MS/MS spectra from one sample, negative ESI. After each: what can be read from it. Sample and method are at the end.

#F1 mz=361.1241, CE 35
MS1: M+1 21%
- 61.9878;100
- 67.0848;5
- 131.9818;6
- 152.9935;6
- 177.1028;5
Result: Formula candidates: C14H21N2O9- (score 0.34, explains 88%). Observed at 78 s.

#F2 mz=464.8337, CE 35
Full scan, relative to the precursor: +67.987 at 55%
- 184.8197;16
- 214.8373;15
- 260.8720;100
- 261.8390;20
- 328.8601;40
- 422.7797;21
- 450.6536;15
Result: Reads as inorganic or metal-containing ion. Observed at 78 s.

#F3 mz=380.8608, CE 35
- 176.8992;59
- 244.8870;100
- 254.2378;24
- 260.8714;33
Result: Reads as inorganic or metal-containing ion. The spectrum may be mixed. Observed at 78 s.

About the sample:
Organism: Homo sapiens
Instrument: Obitrap ID-X Tribrid
Study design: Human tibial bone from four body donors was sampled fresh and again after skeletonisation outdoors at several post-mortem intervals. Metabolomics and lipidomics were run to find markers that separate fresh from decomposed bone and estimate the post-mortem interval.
Sample metadata: time: 219 days post-mortem; clinical group: deceased body donor; decomposition stage: Skeletonised; material: tibial bone; method: HILIC, negative ESI, metabolomics
Project: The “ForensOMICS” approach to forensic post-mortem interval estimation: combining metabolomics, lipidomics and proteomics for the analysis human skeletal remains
